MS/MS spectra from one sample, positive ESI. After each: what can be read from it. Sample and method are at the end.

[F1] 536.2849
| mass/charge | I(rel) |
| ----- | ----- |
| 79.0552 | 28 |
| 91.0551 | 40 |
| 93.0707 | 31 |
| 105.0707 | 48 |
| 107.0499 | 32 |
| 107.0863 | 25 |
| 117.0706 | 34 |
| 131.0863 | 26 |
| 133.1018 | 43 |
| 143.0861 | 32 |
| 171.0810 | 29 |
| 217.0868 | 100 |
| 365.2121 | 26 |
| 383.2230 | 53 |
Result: Formula candidates: C32H42NO4S+ (100% of fragment height). Top candidate: [M+H]+ of C32H41NO4S. Assuming C32H42NO4S+: peaks explained: 383.2230 C24H31O4+, 365.2121 C24H29O3+, 217.0868 C13H13O3+, 171.0810 C12H11O+, 143.0861 C11H11+, 133.1018 C10H13+, 131.0863 C10H11+, 117.0706 C9H9+, 107.0863 C8H11+, 107.0499 C7H7O+, 105.0707 C8H9+, 93.0707 C7H9+, 91.0551 C7H7+, 79.0552 C6H7+. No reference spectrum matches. Retention time: 6.7 min.

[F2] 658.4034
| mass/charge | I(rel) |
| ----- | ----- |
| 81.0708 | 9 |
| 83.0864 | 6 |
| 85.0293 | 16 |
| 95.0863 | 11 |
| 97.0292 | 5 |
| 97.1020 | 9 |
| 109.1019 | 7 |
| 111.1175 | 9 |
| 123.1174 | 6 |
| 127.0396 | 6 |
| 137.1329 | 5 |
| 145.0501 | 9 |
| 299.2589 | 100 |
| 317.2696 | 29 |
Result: Tentative composition C30H60NO14+. Retention time: 6.9 min.
Peak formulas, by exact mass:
- m/z 81.0708 C6H9+
- m/z 83.0864 C6H11+
- m/z 85.0293 C4H5O2+
- m/z 95.0863 C7H11+
- m/z 97.0292 C5H5O2+
- m/z 97.1020 C7H13+
- m/z 109.1019 C8H13+
- m/z 111.1175 C8H15+
- m/z 123.1174 C9H15+
- m/z 127.0396 C6H7O3+
- m/z 137.1329 C10H17+
- m/z 145.0501 C6H9O4+
- m/z 299.2589 C18H35O3+
- m/z 317.2696 C18H37O4+

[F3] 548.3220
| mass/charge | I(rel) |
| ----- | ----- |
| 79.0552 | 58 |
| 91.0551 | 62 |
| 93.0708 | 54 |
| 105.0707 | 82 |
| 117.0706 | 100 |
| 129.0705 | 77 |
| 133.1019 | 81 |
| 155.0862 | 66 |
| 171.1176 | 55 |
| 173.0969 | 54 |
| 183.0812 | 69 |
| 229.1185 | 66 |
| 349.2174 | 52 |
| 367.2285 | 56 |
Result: Small ions: 171.1176 C13H15+, 155.0862 C12H11+, 133.1019 C10H13+, 129.0705 C10H9+, 117.0706 C9H9+, 105.0707 C8H9+, 93.0708 C7H9+, 91.0551 C7H7+, 79.0552 C6H7+. Often a marker: 91.0551 (benzyl or tropylium); isomers are possible. Formula candidates: C34H46NO3S+ (95% of fragment height). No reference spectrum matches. Retention time: 6.9 min.

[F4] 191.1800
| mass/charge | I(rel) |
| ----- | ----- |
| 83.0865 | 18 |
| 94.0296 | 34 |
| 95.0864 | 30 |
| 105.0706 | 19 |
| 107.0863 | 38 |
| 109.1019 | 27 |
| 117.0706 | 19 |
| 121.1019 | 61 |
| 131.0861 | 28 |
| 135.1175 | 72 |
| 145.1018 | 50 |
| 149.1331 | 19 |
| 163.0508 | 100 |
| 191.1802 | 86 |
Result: Composition C14H23+; not identified further. Estimated probability 0.98. Retention time: 6.8 min.
Peak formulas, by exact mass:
- m/z 83.0865 C6H11+ (C8H12 lost)
- m/z 95.0864 C7H11+ (C7H12 lost)
- m/z 105.0706 C8H9+ (C6H14 lost)
- m/z 107.0863 C8H11+ (C6H12 lost)
- m/z 109.1019 C8H13+ (C6H10 lost)
- m/z 121.1019 C9H13+ (C5H10 lost)
- m/z 135.1175 C10H15+ (C4H8 lost)
- m/z 149.1331 C11H17+ (C3H6 lost)
- m/z 191.1802 C14H23+ precursor

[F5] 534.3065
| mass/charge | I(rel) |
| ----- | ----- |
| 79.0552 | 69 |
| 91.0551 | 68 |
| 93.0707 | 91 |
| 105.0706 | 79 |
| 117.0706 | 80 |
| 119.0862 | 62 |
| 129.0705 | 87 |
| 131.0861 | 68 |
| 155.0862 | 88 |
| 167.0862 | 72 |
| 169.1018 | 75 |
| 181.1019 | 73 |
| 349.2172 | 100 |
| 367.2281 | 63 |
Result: Ion C29H44NO8+, likely [M+NH4]+ of C29H40O8; structure open. A better scan would help confirm this. Estimated probability 0.70. Retention time: 7.0 min.
Peak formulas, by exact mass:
- m/z 79.0552 C6H7+
- m/z 91.0551 C7H7+
- m/z 93.0707 C7H9+
- m/z 105.0706 C8H9+
- m/z 117.0706 C9H9+
- m/z 119.0862 C9H11+
- m/z 129.0705 C10H9+
- m/z 131.0861 C10H11+
- m/z 155.0862 C12H11+
- m/z 167.0862 C13H11+
- m/z 169.1018 C13H13+
- m/z 181.1019 C14H13+
- m/z 367.2281 C24H31O3+ (C5H13NO5 lost)

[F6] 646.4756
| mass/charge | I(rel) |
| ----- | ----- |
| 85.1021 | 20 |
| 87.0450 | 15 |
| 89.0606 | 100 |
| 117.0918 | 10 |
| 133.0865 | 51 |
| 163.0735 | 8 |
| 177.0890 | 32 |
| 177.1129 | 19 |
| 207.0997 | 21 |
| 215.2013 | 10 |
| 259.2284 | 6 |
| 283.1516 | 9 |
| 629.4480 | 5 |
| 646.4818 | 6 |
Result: Ion C31H68NO12+, likely [M+NH4]+ of C31H64O12; structure open. Estimated probability 0.75. Retention time: 7.0 min.
Peak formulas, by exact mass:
- m/z 85.1021 C6H13+
- m/z 87.0450 C4H7O2+
- m/z 89.0606 C4H9O2+
- m/z 117.0918 C6H13O2+
- m/z 133.0865 C6H13O3+
- m/z 177.1129 C8H17O4+
- m/z 215.2013 C13H27O2+
- m/z 259.2284 C15H31O3+
- m/z 629.4480 C31H65O12+ (NH3 lost)
- m/z 646.4818 C31H68NO12+ precursor
Ranked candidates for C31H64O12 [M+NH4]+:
- CCCCCCCCCOCCOCCOCCOCCOCCOCCOCCOCCOCCOCCOCCO: 36%
- not listed: 64%

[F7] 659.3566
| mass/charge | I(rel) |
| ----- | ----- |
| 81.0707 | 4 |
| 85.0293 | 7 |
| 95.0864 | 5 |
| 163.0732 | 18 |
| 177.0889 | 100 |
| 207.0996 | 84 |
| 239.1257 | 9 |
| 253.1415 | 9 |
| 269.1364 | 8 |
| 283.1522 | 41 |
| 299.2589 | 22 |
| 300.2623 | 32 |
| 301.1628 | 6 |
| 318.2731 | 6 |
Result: Small ions: 85.0293 C4H5O2+. Formula candidates: C38H52NaO8+ (89% of fragment height). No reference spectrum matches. Retention time: 6.8 min.

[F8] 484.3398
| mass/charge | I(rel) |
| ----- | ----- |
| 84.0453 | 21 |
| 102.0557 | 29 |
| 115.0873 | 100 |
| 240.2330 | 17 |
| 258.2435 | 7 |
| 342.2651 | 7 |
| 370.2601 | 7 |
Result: Ion C25H46N3O6+, likely [M+H]+ of C25H45N3O6; structure open. Estimated probability 0.73. Retention time: 6.8 min.
Peak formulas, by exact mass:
- m/z 84.0453 C4H6NO+
- m/z 102.0557 C4H8NO2+
- m/z 115.0873 C5H11N2O+
- m/z 240.2330 C15H30NO+
- m/z 258.2435 C15H32NO2+
- m/z 342.2651 C19H36NO4+ (C6H10N2O2 lost)
- m/z 370.2601 C20H36NO5+ (C5H10N2O lost)

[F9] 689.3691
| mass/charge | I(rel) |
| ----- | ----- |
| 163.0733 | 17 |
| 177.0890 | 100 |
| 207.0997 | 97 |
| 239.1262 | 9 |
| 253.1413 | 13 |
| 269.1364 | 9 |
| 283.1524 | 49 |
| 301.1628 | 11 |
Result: Formula candidates: C39H54NaO9+ (98% of fragment height). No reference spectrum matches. Retention time: 6.8 min.

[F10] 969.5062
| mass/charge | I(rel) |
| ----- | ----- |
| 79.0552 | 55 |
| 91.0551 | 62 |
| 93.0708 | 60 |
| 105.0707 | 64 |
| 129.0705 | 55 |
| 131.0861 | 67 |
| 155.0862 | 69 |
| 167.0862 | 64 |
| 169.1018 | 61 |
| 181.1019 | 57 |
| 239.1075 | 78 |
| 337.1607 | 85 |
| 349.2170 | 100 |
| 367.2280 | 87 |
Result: Small ions: 169.1018 C13H13+, 155.0862 C12H11+, 131.0861 C10H11+, 129.0705 C10H9+, 105.0707 C8H9+, 93.0708 C7H9+, 91.0551 C7H7+, 79.0552 C6H7+. Often a marker: 91.0551 (benzyl or tropylium); isomers are possible. No formula scored well. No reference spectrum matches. Retention time: 6.6 min.

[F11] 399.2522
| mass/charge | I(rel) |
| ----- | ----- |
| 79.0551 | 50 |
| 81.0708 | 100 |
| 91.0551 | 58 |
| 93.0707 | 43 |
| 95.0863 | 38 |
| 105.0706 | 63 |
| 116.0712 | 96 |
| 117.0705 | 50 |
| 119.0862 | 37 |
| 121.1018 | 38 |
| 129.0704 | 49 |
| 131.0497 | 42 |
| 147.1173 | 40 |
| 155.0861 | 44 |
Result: Ion C25H35O4+, likely [M+H]+ of C25H34O4; structure open. Estimated probability 0.81. Retention time: 6.8 min.
Peak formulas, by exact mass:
- m/z 79.0551 C6H7+
- m/z 81.0708 C6H9+
- m/z 91.0551 C7H7+
- m/z 93.0707 C7H9+
- m/z 95.0863 C7H11+
- m/z 105.0706 C8H9+
- m/z 117.0705 C9H9+
- m/z 119.0862 C9H11+
- m/z 121.1018 C9H13+
- m/z 129.0704 C10H9+
- m/z 131.0497 C9H7O+
- m/z 147.1173 C11H15+
- m/z 155.0861 C12H11+

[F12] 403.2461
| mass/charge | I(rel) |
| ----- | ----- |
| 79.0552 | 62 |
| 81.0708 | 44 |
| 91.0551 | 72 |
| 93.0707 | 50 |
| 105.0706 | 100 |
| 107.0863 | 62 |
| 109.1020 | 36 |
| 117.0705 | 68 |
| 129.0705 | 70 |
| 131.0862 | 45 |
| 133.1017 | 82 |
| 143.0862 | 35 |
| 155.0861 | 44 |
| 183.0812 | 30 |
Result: Small ions: 155.0861 C12H11+, 143.0862 C11H11+, 133.1017 C10H13+, 131.0862 C10H11+, 129.0705 C10H9+, 117.0705 C9H9+, 109.1020 C8H13+, 107.0863 C8H11+, 105.0706 C8H9+, 93.0707 C7H9+, 91.0551 C7H7+, 81.0708 C6H9+, 79.0552 C6H7+. Often a marker: 91.0551 (benzyl or tropylium); isomers are possible. Formula candidates: C19H35N2O7+ (100% of fragment height). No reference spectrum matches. Retention time: 6.6 min.

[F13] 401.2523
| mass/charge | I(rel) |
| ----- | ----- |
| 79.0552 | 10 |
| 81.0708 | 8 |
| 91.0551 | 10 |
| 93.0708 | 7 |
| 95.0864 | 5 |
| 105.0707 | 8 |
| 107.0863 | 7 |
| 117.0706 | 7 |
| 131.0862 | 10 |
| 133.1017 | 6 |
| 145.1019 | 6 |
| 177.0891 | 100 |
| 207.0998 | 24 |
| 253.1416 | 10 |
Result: Small ions: 145.1019 C11H13+, 133.1017 C10H13+, 131.0862 C10H11+, 117.0706 C9H9+, 107.0863 C8H11+, 105.0707 C8H9+, 95.0864 C7H11+, 93.0708 C7H9+, 91.0551 C7H7+, 81.0708 C6H9+, 79.0552 C6H7+. Formula candidates: C19H38NaO7+ (100% of fragment height). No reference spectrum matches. Retention time: 6.8 min.

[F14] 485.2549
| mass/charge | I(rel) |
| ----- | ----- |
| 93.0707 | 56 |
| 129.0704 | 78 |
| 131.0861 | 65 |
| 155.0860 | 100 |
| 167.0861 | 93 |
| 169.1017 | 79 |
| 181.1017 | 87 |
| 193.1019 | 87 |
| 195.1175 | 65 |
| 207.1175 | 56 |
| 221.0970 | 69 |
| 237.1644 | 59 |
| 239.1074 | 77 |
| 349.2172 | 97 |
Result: Tentative composition C28H37O7+. Estimated probability 0.59. Retention time: 6.6 min.
Peak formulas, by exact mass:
- m/z 93.0707 C7H9+
- m/z 129.0704 C10H9+
- m/z 131.0861 C10H11+
- m/z 155.0860 C12H11+
- m/z 167.0861 C13H11+
- m/z 169.1017 C13H13+
- m/z 181.1017 C14H13+
- m/z 193.1019 C15H13+
- m/z 195.1175 C15H15+
- m/z 207.1175 C16H15+
- m/z 221.0970 C16H13O+
- m/z 237.1644 C18H21+
- m/z 239.1074 C16H15O2+
- m/z 349.2172 C24H29O2+ (C4H8O5 lost)
Ranked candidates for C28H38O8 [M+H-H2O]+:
- 7-O-succinyl macrolactin A, CC1CCCC=CC=CC(O)CC(O)CC=CC=CC(OC(=O)CCC(=O)O)CC=CC=CC(=O)O1: 24%
- not listed: 76%

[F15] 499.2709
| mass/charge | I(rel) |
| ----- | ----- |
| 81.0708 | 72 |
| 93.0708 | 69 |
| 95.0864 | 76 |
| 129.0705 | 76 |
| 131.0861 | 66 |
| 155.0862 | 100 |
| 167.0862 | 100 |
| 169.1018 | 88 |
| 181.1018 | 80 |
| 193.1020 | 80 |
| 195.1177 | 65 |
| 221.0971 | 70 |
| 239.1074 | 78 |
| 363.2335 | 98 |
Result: Tentative composition C29H39O7+. Estimated probability 0.89. Retention time: 6.9 min.
Peak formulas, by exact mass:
- m/z 81.0708 C6H9+
- m/z 93.0708 C7H9+
- m/z 95.0864 C7H11+
- m/z 129.0705 C10H9+
- m/z 131.0861 C10H11+
- m/z 155.0862 C12H11+
- m/z 167.0862 C13H11+
- m/z 169.1018 C13H13+
- m/z 181.1018 C14H13+
- m/z 193.1020 C15H13+
- m/z 195.1177 C15H15+
- m/z 221.0971 C16H13O+
- m/z 239.1074 C16H15O2+
- m/z 363.2335 C25H31O2+ (C4H8O5 lost)

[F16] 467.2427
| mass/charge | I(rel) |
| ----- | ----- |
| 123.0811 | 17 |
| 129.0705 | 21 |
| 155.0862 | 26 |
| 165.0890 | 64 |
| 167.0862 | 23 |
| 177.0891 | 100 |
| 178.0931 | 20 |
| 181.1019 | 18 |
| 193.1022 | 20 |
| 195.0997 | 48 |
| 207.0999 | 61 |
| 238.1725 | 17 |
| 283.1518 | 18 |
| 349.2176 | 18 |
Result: Tentative composition C26H36NaO6+. Estimated probability 0.60. Retention time: 6.7 min.
Peak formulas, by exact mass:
- m/z 123.0811 C8H11O+
- m/z 129.0705 C10H9+
- m/z 155.0862 C12H11+
- m/z 165.0890 C8H14NaO2+
- m/z 167.0862 C13H11+
- m/z 177.0891 C9H14NaO2+
- m/z 181.1019 C14H13+
- m/z 193.1022 C15H13+
- m/z 195.0997 C9H16NaO3+
- m/z 207.0999 C10H16NaO3+
- m/z 238.1725 C18H22+•
- m/z 283.1518 C13H24NaO5+ (C13H12O lost)
- m/z 349.2176 C24H29O2+ (C2H7NaO4 lost)

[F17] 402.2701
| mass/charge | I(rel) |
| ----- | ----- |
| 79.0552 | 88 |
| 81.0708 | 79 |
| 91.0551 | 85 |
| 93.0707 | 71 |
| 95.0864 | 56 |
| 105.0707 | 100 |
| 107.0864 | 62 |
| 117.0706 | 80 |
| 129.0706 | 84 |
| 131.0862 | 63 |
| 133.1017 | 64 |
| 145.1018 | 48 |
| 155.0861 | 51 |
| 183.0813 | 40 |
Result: Small ions: 155.0861 C12H11+, 145.1018 C11H13+, 133.1017 C10H13+, 131.0862 C10H11+, 129.0706 C10H9+, 117.0706 C9H9+, 107.0864 C8H11+, 105.0707 C8H9+, 95.0864 C7H11+, 93.0707 C7H9+, 91.0551 C7H7+, 81.0708 C6H9+, 79.0552 C6H7+. Often a marker: 91.0551 (benzyl or tropylium); isomers are possible. Formula candidates: C21H40NO4S+ (100% of fragment height). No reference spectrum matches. Retention time: 6.9 min.

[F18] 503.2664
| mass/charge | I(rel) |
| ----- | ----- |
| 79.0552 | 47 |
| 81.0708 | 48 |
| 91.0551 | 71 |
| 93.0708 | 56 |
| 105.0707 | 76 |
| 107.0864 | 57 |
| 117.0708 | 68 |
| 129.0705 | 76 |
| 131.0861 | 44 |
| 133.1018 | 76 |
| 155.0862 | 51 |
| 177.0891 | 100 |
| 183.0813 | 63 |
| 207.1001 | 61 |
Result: Tentative composition C28H39O8+. Estimated probability 0.86. Retention time: 6.8 min.
Peak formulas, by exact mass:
- m/z 79.0552 C6H7+
- m/z 81.0708 C6H9+
- m/z 91.0551 C7H7+
- m/z 93.0708 C7H9+
- m/z 105.0707 C8H9+
- m/z 107.0864 C8H11+
- m/z 117.0708 C9H9+
- m/z 129.0705 C10H9+
- m/z 131.0861 C10H11+
- m/z 133.1018 C10H13+
- m/z 155.0862 C12H11+
- m/z 183.0813 C13H11O+

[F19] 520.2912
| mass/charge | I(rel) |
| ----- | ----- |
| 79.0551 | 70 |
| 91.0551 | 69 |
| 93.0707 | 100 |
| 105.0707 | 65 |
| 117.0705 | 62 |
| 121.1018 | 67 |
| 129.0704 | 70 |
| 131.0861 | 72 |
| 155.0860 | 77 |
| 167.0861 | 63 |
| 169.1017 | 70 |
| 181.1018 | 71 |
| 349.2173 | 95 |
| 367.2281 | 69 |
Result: Ion C28H42NO8+, likely [M+NH4]+ of C28H38O8; structure open. Estimated probability 0.77. Retention time: 6.5 min.
Peak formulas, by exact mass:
- m/z 79.0551 C6H7+
- m/z 91.0551 C7H7+
- m/z 93.0707 C7H9+
- m/z 105.0707 C8H9+
- m/z 117.0705 C9H9+
- m/z 121.1018 C9H13+
- m/z 129.0704 C10H9+
- m/z 131.0861 C10H11+
- m/z 155.0860 C12H11+
- m/z 167.0861 C13H11+
- m/z 169.1017 C13H13+
- m/z 181.1018 C14H13+
- m/z 367.2281 C24H31O3+ (C4H11NO5 lost)
Ranked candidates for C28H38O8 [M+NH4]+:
- 7-O-succinyl macrolactin A, CC1CCCC=CC=CC(O)CC(O)CC=CC=CC(OC(=O)CCC(=O)O)CC=CC=CC(=O)O1: 48%
- not listed: 52%

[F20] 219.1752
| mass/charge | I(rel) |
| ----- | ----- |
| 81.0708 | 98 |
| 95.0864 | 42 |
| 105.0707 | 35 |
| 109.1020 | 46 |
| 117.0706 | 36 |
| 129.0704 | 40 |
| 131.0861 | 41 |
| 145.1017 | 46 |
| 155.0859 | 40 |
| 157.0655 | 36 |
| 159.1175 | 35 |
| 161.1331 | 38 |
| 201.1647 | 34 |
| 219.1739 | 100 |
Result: Mass differences fit H2O to 201.1647. Formula candidates: C15H23O+ (76% of fragment height). Assuming C15H23O+: fragment formulas: 201.1647 C15H21+, 161.1331 C12H17+, 159.1175 C12H15+, 145.1017 C11H13+, 131.0861 C10H11+, 117.0706 C9H9+, 109.1020 C8H13+, 105.0707 C8H9+, 95.0864 C7H11+, 81.0708 C6H9+. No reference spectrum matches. Retention time: 6.8 min.

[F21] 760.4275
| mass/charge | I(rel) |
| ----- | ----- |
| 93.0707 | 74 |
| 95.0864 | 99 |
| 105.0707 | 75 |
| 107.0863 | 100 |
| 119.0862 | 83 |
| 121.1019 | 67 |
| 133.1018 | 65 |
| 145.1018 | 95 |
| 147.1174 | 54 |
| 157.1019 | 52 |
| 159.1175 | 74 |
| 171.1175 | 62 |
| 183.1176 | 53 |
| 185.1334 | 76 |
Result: Small ions: 171.1175 C13H15+, 159.1175 C12H15+, 157.1019 C12H13+, 147.1174 C11H15+, 145.1018 C11H13+, 133.1018 C10H13+, 121.1019 C9H13+, 119.0862 C9H11+, 107.0863 C8H11+, 105.0707 C8H9+, 95.0864 C7H11+, 93.0707 C7H9+. No formula scored well. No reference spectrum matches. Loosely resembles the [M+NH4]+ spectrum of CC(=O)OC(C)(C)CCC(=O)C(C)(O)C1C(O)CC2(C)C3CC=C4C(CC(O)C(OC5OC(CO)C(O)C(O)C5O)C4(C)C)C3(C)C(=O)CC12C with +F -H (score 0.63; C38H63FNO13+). Retention time: 6.8 min.

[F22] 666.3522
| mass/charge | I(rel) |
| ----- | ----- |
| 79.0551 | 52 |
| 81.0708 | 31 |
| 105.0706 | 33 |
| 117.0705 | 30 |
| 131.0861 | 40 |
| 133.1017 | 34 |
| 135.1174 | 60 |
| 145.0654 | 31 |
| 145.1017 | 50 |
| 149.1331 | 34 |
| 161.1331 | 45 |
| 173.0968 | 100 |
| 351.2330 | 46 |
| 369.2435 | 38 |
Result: Small ions: 161.1331 C12H17+, 149.1331 C11H17+, 145.1017 C11H13+, 135.1174 C10H15+, 133.1017 C10H13+, 131.0861 C10H11+, 117.0705 C9H9+, 105.0706 C8H9+, 81.0708 C6H9+, 79.0551 C6H7+. Formula candidates: C34H52NO12+ (100% of fragment height). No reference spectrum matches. Retention time: 6.7 min.

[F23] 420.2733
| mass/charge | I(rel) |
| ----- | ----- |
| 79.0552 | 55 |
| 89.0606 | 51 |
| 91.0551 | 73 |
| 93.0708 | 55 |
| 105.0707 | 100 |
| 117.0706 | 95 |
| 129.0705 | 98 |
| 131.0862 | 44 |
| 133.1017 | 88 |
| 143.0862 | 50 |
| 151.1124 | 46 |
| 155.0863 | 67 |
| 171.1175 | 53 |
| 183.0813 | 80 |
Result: Small ions: 171.1175 C13H15+, 155.0863 C12H11+, 151.1124 C10H15O+, 143.0862 C11H11+, 133.1017 C10H13+, 131.0862 C10H11+, 129.0705 C10H9+, 117.0706 C9H9+, 105.0707 C8H9+, 93.0708 C7H9+, 91.0551 C7H7+, 89.0606 C4H9O2+, 79.0552 C6H7+. Often a marker: 91.0551 (benzyl or tropylium), 89.0606 (polyethylene glycol unit); isomers are possible. No formula scored well. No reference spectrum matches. Retention time: 6.9 min.

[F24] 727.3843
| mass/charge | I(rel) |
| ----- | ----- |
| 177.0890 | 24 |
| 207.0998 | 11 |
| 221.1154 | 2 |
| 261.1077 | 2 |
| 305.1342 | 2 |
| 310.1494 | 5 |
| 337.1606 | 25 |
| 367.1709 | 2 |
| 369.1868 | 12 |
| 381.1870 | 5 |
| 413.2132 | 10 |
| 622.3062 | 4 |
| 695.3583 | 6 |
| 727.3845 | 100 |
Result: Tentative composition C27H52N12NaO10+. Estimated probability 0.52. Retention time: 6.7 min.
Peak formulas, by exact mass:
- m/z 695.3583 C26H48N12NaO9+ (CH4O lost)
- m/z 727.3845 C27H52N12NaO10+ precursor
Ranked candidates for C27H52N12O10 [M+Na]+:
- COCN(COC)c1nc(N(COC)COC)nc(N(COC)CN(COC)c2nc(N(COC)COC)nc(N(COC)COC)n2)n1: 46%
- not listed: 54%

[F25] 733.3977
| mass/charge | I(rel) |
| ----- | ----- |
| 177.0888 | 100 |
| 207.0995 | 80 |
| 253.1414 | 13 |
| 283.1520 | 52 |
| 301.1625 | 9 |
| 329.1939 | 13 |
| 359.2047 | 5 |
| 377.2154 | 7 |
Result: Formula candidates: C41H58NaO10+ (100% of fragment height). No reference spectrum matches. Retention time: 6.9 min.

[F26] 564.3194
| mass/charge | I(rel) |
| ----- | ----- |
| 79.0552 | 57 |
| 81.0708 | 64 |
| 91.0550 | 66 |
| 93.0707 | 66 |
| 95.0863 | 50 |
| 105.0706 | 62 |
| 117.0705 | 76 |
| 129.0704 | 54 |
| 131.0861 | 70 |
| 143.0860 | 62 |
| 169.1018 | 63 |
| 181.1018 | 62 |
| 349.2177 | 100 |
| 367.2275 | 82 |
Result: Formula candidates: C30H46NO9+ (94% of fragment height). Assuming C30H46NO9+: peaks explained: 367.2275 C24H31O3+, 181.1018 C14H13+, 169.1018 C13H13+, 143.0860 C11H11+, 131.0861 C10H11+, 129.0704 C10H9+, 117.0705 C9H9+, 105.0706 C8H9+, 95.0863 C7H11+, 93.0707 C7H9+, 91.0550 C7H7+, 81.0708 C6H9+, 79.0552 C6H7+. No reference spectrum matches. Retention time: 6.5 min.

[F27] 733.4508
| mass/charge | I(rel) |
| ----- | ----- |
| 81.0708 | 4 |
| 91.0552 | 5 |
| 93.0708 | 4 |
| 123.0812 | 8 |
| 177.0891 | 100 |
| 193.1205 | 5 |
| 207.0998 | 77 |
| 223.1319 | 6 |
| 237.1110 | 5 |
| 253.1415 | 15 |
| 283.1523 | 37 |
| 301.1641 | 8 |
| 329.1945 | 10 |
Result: Small ions: 123.0812 C8H11O+. Formula candidates: C39H66NaO11+ (97% of fragment height). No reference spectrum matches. Retention time: 6.6 min.

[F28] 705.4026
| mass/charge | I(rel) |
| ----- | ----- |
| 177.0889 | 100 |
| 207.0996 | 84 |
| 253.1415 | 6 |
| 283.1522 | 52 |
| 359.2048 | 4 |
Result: Formula candidates: C40H58NaO9+ (100% of fragment height). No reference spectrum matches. Retention time: 6.7 min.

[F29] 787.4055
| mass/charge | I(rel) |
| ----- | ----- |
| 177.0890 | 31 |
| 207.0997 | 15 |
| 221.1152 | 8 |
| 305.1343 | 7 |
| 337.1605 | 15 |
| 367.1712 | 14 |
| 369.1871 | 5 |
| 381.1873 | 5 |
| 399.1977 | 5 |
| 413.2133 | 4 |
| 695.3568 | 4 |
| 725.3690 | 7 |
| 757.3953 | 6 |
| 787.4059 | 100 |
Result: Mass differences fit CH2O to 757.3953. No formula scored well. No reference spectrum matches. Retention time: 6.9 min.

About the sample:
Organisms in the study include: Epicoccum, Bacillus
MS platform: Q Exactive
Preparation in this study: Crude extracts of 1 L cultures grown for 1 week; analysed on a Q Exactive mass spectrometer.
Time: 1 week
Material: crude extract of culture
Project: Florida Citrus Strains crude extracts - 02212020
